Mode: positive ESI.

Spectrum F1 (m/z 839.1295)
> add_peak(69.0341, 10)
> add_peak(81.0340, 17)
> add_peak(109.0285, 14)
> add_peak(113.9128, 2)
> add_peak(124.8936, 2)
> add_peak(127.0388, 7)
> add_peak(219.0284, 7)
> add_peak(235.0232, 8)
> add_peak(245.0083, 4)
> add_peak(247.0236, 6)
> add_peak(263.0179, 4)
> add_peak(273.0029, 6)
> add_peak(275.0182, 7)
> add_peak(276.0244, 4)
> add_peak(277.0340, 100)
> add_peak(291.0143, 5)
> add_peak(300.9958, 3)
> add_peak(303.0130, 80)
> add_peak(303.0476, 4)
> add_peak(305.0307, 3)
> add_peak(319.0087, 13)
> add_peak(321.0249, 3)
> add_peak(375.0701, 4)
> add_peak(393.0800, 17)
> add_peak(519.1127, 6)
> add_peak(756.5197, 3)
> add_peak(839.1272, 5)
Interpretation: Ion C38H31O22+, likely [M+H]+ of C38H30O22; structure open. Class: Tannins. Estimated probability 0.76. Observed at 5.3 min.
Peaks: 839.1272 = C38H31O22+ (precursor); 519.1127 = C24H23O13+; 291.0143 = C13H7O8+; 277.0340 = C13H9O7+; 275.0182 = C13H7O7+; 263.0179 = C12H7O7+; 247.0236 = C12H7O6+; 235.0232 = C11H7O6+; 219.0284 = C11H7O5+; 109.0285 = C6H5O2+; 81.0340 = C5H5O+; 69.0341 = C4H5O+

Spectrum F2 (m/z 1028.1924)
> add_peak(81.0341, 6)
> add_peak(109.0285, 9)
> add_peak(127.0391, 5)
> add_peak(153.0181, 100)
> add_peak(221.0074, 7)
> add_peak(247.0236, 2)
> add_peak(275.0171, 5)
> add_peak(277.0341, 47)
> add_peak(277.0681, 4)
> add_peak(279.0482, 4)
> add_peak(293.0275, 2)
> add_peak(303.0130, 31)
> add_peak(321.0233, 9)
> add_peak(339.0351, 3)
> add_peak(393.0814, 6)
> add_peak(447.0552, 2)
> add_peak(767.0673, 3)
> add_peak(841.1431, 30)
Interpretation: Ion C45H42NO27+, likely [M+NH4]+ of C45H38O27; structure open. Class: Tannins. This scan alone may not settle the call. Estimated probability 0.79. Observed at 5.3 min.
Peaks: 841.1431 = C38H33O22+ loss of C7H9NO5; 393.0814 = C18H17O10+; 321.0233 = C14H9O9+; 277.0341 = C13H9O7+; 153.0181 = C7H5O4+; 109.0285 = C6H5O2+; 81.0341 = C5H5O+
Possible structures for C45H38O27 [M+NH4]+ (probability): CCCCOC(=O)CC1C(=O)OC2C3COC(=O)c4cc(O)c(O)c(O)c4-c4c(cc(O)c(O)c4O)C(=O)OC2C(OC(=O)c2cc(O)c(O)c4c2C1C(O)C(=O)O4)C(OC(=O)c1cc(O)c(O)c(O)c1)O3 (in silico), p=0.12; something else, p=0.88

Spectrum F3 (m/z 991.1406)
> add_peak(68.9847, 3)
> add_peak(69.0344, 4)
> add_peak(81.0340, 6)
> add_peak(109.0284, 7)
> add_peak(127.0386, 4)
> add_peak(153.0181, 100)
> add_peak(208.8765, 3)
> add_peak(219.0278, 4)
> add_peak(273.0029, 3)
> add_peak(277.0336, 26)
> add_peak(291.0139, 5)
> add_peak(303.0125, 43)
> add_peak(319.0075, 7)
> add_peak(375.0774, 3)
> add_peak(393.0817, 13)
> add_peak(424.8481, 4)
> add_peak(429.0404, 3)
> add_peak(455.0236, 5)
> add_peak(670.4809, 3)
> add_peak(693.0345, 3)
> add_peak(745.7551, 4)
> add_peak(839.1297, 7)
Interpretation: By mass alone: 109.0284 C6H5O2+, 81.0340 C5H5O+. Observed at 5.3 min.

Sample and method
Source: Boswellia sacra
MS platform: Orbitrap Fusion
Material: flower
Setting: botanical garden, adult live plants
Project: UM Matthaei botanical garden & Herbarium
